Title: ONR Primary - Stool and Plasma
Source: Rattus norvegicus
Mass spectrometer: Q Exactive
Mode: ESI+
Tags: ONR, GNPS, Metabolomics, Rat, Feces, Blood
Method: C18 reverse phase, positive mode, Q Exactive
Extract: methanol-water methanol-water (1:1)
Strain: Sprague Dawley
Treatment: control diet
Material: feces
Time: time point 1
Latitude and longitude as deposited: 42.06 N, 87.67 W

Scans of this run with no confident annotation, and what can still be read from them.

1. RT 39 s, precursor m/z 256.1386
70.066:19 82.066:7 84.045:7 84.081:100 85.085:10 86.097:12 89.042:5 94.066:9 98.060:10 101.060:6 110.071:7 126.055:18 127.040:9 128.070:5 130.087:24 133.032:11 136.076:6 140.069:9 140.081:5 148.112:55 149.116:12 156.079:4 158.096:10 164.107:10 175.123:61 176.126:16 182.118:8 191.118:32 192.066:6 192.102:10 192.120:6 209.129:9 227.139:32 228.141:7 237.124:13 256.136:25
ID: Fragments with one fitting formula: 164.107 C10H14NO+, 140.081 C6H10N3O+, 136.076 C8H10NO+, 130.087 C6H12NO2+, 126.055 C6H8NO2+, 101.060 C5H9O2+, 98.060 C5H8NO+, 94.066 C6H8N+, 86.097 C5H12N+, 84.081 C5H10N+, 84.045 C4H6NO+, 82.066 C5H8N+, 70.066 C4H8N+.

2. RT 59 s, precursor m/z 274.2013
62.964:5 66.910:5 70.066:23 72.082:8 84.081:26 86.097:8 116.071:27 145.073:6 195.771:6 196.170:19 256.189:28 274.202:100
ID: Ion formula C14H28NO4+; adduct and structure open.
Structure candidates for C14H27NO4 [M+H]+, most likely first: 2-(nonylamino)pentanedioic acid, CCCCCCCCCNC(CCC(=O)O)C(=O)O, p=0.12; CC1NC(CCCCCC(O)CC(=O)O)CCC1O (in silico), p=0.04; not listed, p=0.84
Assigned peaks: m/z 70.066 C4H8N+; m/z 72.082 C4H10N+; m/z 84.081 C5H10N+ (loss of C9H18O4); m/z 86.097 C5H12N+ (loss of C9H16O4); m/z 116.071 C5H10NO2+ (loss of C9H18O2); m/z 196.170 C12H22NO+ (loss of C2H6O3); m/z 274.202 C14H28NO4+ precursor

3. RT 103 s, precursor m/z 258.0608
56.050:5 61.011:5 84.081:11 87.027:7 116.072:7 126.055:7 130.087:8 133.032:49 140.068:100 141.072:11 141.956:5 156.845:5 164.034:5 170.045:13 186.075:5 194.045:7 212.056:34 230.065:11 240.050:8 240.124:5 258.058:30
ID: Neutral losses: CH2O2 to 212.056. Fragments with one fitting formula: 130.087 C6H12NO2+, 126.055 C6H8NO2+, 84.081 C5H10N+.

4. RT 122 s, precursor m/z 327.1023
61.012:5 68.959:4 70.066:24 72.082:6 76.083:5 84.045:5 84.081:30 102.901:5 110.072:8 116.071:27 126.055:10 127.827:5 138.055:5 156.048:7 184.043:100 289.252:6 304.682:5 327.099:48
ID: Fragments with one fitting formula: 138.055 C7H8NO2+, 126.055 C6H8NO2+, 116.071 C5H10NO2+, 110.072 C5H8N3+, 84.081 C5H10N+.

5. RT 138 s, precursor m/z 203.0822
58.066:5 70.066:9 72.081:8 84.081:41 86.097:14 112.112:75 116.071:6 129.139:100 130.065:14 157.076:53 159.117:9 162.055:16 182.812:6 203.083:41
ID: Best ion formula, uncertain: C11H11N2O2+. This scan alone may not settle the call. Some main peaks are unassigned, so the spectrum may be mixed.

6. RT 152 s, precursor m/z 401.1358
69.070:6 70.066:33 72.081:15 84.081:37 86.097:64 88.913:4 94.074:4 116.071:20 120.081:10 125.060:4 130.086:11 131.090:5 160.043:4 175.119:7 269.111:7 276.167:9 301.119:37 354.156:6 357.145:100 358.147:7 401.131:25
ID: Fragments with one fitting formula: 130.086 C6H12NO2+, 120.081 C8H10N+, 116.071 C5H10NO2+, 86.097 C5H12N+, 84.081 C5H10N+, 72.081 C4H10N+, 69.070 C5H9+.

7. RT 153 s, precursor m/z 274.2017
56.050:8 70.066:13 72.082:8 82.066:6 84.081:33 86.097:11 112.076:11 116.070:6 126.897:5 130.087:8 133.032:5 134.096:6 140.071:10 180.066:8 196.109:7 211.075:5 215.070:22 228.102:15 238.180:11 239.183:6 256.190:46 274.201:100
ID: Best ion formula, uncertain: C14H28NO4+. This scan alone may not settle the call.
Assigned peaks: m/z 56.050 C3H6N+; m/z 70.066 C4H8N+; m/z 72.082 C4H10N+; m/z 82.066 C5H8N+ (loss of C9H20O4); m/z 84.081 C5H10N+ (loss of C9H18O4); m/z 86.097 C5H12N+ (loss of C9H16O4); m/z 112.076 C6H10NO+ (loss of C8H18O3); m/z 116.070 C5H10NO2+ (loss of C9H18O2); m/z 130.087 C6H12NO2+ (loss of C8H16O2); m/z 134.096 C9H12N+ (loss of C5H16O4); m/z 140.071 C7H10NO2+ (loss of C7H18O2); m/z 196.109 C11H16O3+•; m/z 238.180 C14H24NO2+ (loss of 2 H2O); m/z 256.190 C14H26NO3+ (loss of H2O); m/z 274.201 C14H28NO4+ precursor

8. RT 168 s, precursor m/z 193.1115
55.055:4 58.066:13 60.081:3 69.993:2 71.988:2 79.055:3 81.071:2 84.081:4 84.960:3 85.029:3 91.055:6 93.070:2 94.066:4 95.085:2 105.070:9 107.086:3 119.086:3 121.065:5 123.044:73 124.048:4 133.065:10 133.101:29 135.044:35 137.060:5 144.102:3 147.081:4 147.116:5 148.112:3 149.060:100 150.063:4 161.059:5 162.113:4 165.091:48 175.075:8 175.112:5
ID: Fragments with one fitting formula: 133.101 C10H13+, 123.044 C7H7O2+.

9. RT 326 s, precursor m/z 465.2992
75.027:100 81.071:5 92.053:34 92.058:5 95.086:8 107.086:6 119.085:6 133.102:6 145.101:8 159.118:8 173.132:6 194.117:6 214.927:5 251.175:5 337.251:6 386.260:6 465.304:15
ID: Fragments with one fitting formula: 159.118 C12H15+, 145.101 C11H13+, 133.102 C10H13+, 119.085 C9H11+, 107.086 C8H11+, 95.086 C7H11+, 81.071 C6H9+.

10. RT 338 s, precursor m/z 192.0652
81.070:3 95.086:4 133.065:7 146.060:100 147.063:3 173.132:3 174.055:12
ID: Likely (2-oxo-2,3-dihydro-1H-indol-3-yl)acetic acid, O=C(O)CC1C(O)=Nc2ccccc21 (C10H9NO3, [M+H]+).
Structure candidates for C10H9NO3 [M+H]+, most likely first: (2-oxo-2,3-dihydro-1H-indol-3-yl)acetic acid, O=C(O)CC1C(O)=Nc2ccccc21, p=0.77; 4-hydroxy-1,2-dihydroquinoline-2-carboxylic acid, O=C(O)C1C=C(O)c2ccccc2N1, p=0.03; not listed, p=0.20
Assigned peaks: m/z 133.065 C9H9O+ (loss of CHNO2); m/z 146.060 C9H8NO+ (loss of CH2O2); m/z 174.055 C10H8NO2+ (loss of H2O)

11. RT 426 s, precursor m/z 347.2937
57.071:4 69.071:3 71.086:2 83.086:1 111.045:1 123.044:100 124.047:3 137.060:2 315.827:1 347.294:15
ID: Best ion formula, uncertain: C23H39O2+.
Assigned peaks: m/z 123.044 C7H7O2+; m/z 347.294 C23H39O2+ precursor

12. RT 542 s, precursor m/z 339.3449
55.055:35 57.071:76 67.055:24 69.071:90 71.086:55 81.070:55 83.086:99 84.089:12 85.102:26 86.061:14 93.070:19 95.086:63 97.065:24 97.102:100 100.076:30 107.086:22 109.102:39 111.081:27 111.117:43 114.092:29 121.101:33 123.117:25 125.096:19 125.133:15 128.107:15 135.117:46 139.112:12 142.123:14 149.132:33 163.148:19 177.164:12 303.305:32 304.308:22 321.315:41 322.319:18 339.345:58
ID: A weak lead: FA 22:1 amide, C22H43NO, [M+H]+. What was isolated is the M+1 isotope of that ion.
